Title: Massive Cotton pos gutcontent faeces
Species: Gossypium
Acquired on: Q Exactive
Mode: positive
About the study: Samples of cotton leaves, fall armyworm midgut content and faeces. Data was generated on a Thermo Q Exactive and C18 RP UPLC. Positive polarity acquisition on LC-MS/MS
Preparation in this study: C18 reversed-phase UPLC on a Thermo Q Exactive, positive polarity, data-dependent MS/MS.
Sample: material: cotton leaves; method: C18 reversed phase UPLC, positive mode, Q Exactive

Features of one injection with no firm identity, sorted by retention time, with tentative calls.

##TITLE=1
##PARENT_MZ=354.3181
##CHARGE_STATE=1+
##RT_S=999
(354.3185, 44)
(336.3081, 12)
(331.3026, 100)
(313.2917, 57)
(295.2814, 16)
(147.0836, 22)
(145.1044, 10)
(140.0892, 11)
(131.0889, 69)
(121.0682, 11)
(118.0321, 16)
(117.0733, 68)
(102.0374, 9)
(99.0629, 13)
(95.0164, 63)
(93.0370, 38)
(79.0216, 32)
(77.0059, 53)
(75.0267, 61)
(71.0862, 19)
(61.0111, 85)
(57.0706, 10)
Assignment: Losses from the precursor: H2O to 336.3081. Low-mass fragments fit 71.0862 C5H11+, 57.0706 C4H9+.

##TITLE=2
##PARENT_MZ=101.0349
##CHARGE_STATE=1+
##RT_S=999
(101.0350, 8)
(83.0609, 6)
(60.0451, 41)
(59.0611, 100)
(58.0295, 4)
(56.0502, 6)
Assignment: Ion formula probably C3H5N2O2+. Much of the strong signal is not assigned to this ion.

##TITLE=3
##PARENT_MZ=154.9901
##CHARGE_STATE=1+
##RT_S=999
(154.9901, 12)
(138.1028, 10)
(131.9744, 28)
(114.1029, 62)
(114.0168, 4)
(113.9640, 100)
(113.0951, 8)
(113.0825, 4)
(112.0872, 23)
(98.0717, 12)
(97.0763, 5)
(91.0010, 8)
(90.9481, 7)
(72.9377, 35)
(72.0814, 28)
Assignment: Probably not a sample metabolite as such: iron adduct ion, FeC4H7N2O+. This scan alone may not settle the call. (p = 0.92)

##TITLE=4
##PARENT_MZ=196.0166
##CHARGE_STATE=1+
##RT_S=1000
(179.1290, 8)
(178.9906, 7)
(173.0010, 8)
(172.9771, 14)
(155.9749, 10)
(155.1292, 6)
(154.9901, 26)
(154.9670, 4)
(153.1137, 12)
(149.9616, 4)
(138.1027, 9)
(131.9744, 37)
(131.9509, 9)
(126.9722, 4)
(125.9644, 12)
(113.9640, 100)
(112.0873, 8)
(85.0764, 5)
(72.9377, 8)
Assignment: Likely inorganic or metal-containing ion. (p = 0.80)

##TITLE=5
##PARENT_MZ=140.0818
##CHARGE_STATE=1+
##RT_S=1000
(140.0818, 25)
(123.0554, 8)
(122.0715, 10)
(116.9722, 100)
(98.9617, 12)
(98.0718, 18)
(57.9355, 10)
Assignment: Likely formula C6H9N3O ([M+H]+, ion C6H10N3O+). Much of the strong signal is not assigned to this ion.

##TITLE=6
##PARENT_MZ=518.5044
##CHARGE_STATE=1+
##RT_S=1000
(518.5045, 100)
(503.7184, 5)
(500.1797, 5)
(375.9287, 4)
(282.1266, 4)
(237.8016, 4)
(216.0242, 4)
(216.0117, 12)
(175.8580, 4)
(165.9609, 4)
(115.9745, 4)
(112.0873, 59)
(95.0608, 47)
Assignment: Composition C33H64N3O+; not identified further. This scan alone may not settle the call. (p = 0.98).
Fragment ions: m/z 95.0608 C5H7N2+; m/z 112.0873 C5H10N3+; m/z 518.5045 C33H64N3O+ (precursor)

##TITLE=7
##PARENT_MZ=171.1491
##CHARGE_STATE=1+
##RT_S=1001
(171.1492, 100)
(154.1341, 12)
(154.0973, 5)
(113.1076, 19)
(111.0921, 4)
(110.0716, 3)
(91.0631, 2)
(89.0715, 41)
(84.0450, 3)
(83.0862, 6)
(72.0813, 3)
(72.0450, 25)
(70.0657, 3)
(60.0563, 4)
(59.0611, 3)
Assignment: [M+H]+ of C9H18N2O; best candidate, uncertain: 3-Cyclohexyl-1,1-dimethylurea, CN(C)C(=O)NC1CCCCC1. (p = 0.67).
Fragment ions: m/z 59.0611 C2H7N2+; m/z 70.0657 C4H8N+; m/z 72.0450 C3H6NO+ (loss of C6H13N); m/z 72.0813 C4H10N+ (loss of C5H9NO); m/z 83.0862 C6H11+ (loss of C3H8N2O); m/z 84.0450 C4H6NO+ (loss of C5H13N); m/z 89.0715 C3H9N2O+ (loss of C6H10); m/z 111.0921 C6H11N2+ (loss of C3H8O); m/z 113.1076 C6H13N2+ (loss of C3H6O); m/z 171.1492 C9H19N2O+ (precursor)
Structure candidates for C9H18N2O [M+H]+, most likely first: 3-Cyclohexyl-1,1-dimethylurea, CN(C)C(=O)NC1CCCCC1, p=0.67; other, p=0.33

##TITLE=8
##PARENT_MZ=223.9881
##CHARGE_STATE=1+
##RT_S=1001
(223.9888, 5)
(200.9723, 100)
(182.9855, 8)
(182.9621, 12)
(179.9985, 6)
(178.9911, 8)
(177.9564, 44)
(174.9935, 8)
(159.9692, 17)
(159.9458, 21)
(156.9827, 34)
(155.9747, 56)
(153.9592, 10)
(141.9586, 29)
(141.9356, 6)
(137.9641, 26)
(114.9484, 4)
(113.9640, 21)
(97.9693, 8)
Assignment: Likely inorganic or metal-containing ion. (p = 0.80)

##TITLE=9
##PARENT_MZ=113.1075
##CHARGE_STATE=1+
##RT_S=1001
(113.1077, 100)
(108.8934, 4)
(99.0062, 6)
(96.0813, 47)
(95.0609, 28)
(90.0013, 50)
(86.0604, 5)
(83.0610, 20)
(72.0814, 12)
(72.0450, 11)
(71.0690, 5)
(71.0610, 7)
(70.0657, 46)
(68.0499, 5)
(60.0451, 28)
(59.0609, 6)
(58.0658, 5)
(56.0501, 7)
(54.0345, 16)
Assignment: Composition C6H13N2+; not identified further. Possibly formed in the source. (p = 1.00).
Fragment ions: m/z 54.0345 C3H4N+ (loss of C3H9N); m/z 56.0501 C3H6N+ (loss of C3H7N); m/z 58.0658 C3H8N+ (loss of C3H5N); m/z 59.0609 C2H7N2+ (loss of C4H6); m/z 68.0499 C4H6N+ (loss of C2H7N); m/z 70.0657 C4H8N+ (loss of C2H5N); m/z 71.0610 C3H7N2+ (loss of C3H6); m/z 72.0814 C4H10N+ (loss of C2H3N); m/z 83.0610 C4H7N2+ (loss of C2H6); m/z 96.0813 C6H10N+ (loss of NH3); m/z 113.1077 C6H13N2+ (precursor)

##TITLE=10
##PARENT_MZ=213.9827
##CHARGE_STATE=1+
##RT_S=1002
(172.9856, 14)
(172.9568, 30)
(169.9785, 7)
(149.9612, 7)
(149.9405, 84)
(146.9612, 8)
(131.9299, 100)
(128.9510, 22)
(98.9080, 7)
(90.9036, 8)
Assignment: Likely inorganic or metal-containing ion. (p = 0.80)

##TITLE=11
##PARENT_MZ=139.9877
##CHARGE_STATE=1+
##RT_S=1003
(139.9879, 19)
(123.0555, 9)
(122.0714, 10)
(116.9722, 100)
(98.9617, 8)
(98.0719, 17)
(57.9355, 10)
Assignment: Probably not a sample metabolite as such: nickel adduct ion, NiC4H6N2+. (p = 0.60)

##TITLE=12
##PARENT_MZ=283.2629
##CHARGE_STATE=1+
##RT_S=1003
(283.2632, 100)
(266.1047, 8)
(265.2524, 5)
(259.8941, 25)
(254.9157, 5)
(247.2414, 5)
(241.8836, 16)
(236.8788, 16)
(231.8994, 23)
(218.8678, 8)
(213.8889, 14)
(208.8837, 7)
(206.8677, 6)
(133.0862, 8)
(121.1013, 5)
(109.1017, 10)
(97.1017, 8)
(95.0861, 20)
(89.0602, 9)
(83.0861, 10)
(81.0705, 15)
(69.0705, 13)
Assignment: Ion formula probably C18H35O2+.

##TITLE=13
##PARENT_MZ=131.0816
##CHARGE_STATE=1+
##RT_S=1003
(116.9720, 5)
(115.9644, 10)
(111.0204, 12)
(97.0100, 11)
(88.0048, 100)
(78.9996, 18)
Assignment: Ion formula probably C5H11N2O2+. Another ion of the same compound would help confirm this. Much of the strong signal is not assigned to this ion.

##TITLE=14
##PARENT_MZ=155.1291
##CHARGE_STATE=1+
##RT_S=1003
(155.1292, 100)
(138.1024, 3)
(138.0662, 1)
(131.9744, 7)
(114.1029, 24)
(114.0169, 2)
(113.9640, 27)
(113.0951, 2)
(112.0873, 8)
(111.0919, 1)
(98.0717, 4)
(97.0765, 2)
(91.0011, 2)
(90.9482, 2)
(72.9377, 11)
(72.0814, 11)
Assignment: Composition C7H15N4+; not identified further. (p = 1.00).
Fragment ions: m/z 72.0814 C4H10N+ (loss of C3H5N3); m/z 97.0765 C5H9N2+ (loss of C2H6N2); m/z 98.0717 C4H8N3+ (loss of C3H7N); m/z 111.0919 C6H11N2+ (loss of CH4N2); m/z 112.0873 C5H10N3+ (loss of C2H5N); m/z 114.1029 C5H12N3+ (loss of C2H3N); m/z 138.1024 C7H12N3+ (loss of NH3); m/z 155.1292 C7H15N4+ (precursor)

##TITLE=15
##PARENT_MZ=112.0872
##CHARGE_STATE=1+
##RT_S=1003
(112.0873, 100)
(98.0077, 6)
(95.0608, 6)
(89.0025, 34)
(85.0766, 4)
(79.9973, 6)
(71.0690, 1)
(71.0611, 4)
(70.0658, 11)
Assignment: Likely formula C5H9N3 ([M+H]+, ion C5H10N3+).

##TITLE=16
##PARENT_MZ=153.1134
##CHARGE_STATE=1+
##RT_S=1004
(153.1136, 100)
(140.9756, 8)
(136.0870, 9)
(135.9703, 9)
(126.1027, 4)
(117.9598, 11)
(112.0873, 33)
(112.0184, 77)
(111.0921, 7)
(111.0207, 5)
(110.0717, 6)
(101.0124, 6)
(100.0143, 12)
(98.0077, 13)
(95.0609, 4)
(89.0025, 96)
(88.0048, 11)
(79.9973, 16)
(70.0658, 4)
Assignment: Ion formula probably C7H13N4+.

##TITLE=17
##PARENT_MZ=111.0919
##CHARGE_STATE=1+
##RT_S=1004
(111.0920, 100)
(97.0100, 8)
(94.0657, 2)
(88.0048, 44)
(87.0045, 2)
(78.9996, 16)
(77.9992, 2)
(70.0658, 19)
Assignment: Composition C6H11N2+; not identified further. This scan alone may not settle the call.

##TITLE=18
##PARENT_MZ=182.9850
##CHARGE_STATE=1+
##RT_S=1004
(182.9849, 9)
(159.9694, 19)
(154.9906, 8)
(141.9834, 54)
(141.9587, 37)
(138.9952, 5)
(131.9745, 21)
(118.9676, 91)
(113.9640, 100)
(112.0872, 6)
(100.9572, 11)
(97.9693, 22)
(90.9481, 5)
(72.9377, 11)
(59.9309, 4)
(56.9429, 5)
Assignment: Probably not a sample metabolite as such: iron adduct ion, FeC5H7N2O2+. (p = 0.93)

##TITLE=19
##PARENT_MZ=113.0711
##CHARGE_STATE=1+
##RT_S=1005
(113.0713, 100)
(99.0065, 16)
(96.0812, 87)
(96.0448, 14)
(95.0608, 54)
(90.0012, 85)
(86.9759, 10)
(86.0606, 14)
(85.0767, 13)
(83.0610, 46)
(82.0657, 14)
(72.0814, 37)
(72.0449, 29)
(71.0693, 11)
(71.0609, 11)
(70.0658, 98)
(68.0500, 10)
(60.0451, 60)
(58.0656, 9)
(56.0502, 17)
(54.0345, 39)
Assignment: Likely formula C5H8N2O ([M+H]+, ion C5H9N2O+). (p = 0.74).
Fragment ions: m/z 54.0345 C3H4N+ (loss of C2H5NO); m/z 56.0502 C3H6N+ (loss of C2H3NO); m/z 58.0656 C3H8N+ (loss of C2HNO); m/z 60.0451 C2H6NO+ (loss of C3H3N); m/z 68.0500 C4H6N+ (loss of CH3NO); m/z 70.0658 C4H8N+ (loss of HNCO); m/z 71.0609 C3H7N2+ (loss of C2H2O); m/z 72.0449 C3H6NO+ (loss of C2H3N); m/z 83.0610 C4H7N2+ (loss of CH2O); m/z 85.0767 C4H9N2+ (loss of CO); m/z 86.0606 C4H8NO+ (loss of HCN); m/z 95.0608 C5H7N2+ (loss of H2O); m/z 96.0448 C5H6NO+ (loss of NH3); m/z 113.0713 C5H9N2O+ (precursor)
Structure candidates for C5H8N2O [M+H]+, most likely first: 3-(2-oxoethylamino)propanenitrile, N#CCCNCC=O, p=0.13; 2H-pyrimidin-1-ylmethanol, OCN1C=CC=NC1, p=0.09; other, p=0.78

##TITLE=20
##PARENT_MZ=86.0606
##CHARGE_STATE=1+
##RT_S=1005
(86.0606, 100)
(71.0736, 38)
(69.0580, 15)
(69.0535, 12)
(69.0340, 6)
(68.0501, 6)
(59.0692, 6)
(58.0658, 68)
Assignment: Likely formula C4H7NO ([M+H]+, ion C4H8NO+). (p = 0.84).
Fragment ions: m/z 58.0658 C3H8N+ (loss of CO); m/z 68.0501 C4H6N+ (loss of H2O); m/z 69.0340 C4H5O+ (loss of NH3); m/z 86.0606 C4H8NO+ (precursor)
Structure candidates for C4H7NO [M+H]+, most likely first: Methacrylamide, C=C(C)C(N)=O, p=0.15; other, p=0.85

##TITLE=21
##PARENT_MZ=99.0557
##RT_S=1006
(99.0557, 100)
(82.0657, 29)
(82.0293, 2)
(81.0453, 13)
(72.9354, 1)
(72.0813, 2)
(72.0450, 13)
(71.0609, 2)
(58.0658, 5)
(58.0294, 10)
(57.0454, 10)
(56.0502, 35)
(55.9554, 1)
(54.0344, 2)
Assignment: Likely formula C4H6N2O ([M+H]+, ion C4H7N2O+). (p = 0.86).
Fragment ions: m/z 54.0344 C3H4N+ (loss of CH3NO); m/z 56.0502 C3H6N+ (loss of HNCO); m/z 57.0454 C2H5N2+ (loss of C2H2O); m/z 58.0294 C2H4NO+ (loss of C2H3N); m/z 71.0609 C3H7N2+ (loss of CO); m/z 72.0450 C3H6NO+ (loss of HCN); m/z 81.0453 C4H5N2+ (loss of H2O); m/z 82.0293 C4H4NO+ (loss of NH3); m/z 99.0557 C4H7N2O+ (precursor)

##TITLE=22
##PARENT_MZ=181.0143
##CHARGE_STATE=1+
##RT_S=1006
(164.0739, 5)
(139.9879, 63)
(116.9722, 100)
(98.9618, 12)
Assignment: Likely inorganic or metal-containing ion. (p = 0.80)
